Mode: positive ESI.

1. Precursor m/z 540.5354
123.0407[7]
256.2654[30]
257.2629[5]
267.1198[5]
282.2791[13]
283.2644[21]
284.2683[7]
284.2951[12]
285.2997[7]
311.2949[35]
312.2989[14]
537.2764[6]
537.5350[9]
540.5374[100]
Best ion formula, uncertain: C34H70NO3+. A better scan would help confirm this. Elutes at 822 s.

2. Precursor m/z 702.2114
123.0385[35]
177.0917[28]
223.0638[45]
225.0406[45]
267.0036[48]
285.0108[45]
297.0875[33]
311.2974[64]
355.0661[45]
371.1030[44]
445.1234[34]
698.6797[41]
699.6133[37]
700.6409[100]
No confident match or formula. Elutes at 832 s.

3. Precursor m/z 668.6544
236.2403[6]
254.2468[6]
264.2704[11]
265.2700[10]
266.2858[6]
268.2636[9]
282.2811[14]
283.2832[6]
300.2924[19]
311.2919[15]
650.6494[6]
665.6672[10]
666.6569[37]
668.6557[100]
Best ion formula, uncertain: C42H86NO4+. Elutes at 833 s.

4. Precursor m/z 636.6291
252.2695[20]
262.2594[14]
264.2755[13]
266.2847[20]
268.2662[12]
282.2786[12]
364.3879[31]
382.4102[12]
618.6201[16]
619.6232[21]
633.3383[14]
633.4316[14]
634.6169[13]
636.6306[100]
Best ion formula, uncertain: C41H82NO3+. Elutes at 834 s.

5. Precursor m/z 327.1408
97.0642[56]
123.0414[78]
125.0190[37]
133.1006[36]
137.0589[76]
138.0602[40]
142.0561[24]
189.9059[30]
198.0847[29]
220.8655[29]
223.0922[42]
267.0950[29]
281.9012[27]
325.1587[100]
Best ion formula, uncertain: C14H24NaO7+. This spectrum alone may not be enough to confirm it. Elutes at 841 s.

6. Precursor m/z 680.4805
327.0766[36] C18H16O4P+
383.1406[31] C22H24O4P+
384.1423[14]
439.2064[30]
440.2036[22]
495.2672[100] C30H40O4P+
496.2705[25]
551.3300[58] C34H48O4P+
552.3323[24]
607.3928[32] C38H56O4P+
608.3922[23]
663.4531[84] C42H64O4P+
664.4562[47]
665.4659[18]
Likely Tris(2,4-di-tert-butylphenyl)phosphate, CC(C)(C)c1ccc(OP(=O)(Oc2ccc(C(C)(C)C)cc2C(C)(C)C)Oc2ccc(C(C)(C)C)cc2C(C)(C)C)c(C(C)(C)C)c1 (C42H63O4P, [M+NH4]+). Class: Organic phosphoric acids and derivatives. Elutes at 846 s.
Chance of each structure for C42H63O4P [M+NH4]+: Tris(2,4-di-tert-butylphenyl)phosphate, CC(C)(C)c1ccc(OP(=O)(Oc2ccc(C(C)(C)C)cc2C(C)(C)C)Oc2ccc(C(C)(C)C)cc2C(C)(C)C)c(C(C)(C)C)c1 83%; not listed 17%

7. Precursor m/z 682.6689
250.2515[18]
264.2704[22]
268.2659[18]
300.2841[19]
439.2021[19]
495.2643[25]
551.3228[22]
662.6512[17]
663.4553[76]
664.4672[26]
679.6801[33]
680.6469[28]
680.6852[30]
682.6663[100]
Best ion formula, uncertain: C43H88NO4+. A better scan would help confirm this. Much of the strong signal is not assigned to this ion. Elutes at 848 s.

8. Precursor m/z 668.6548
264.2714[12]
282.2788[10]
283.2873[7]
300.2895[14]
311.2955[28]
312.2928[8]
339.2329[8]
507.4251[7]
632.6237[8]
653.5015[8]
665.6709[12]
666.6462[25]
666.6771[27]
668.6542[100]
Best ion formula, uncertain: C42H86NO4+. A better scan would help confirm this. Elutes at 862 s.

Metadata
Instrument: maXis 4G
Study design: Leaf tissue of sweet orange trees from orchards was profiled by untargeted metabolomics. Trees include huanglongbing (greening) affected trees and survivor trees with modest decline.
Method: maXis 4G LC-MS
Run type: blank
Project: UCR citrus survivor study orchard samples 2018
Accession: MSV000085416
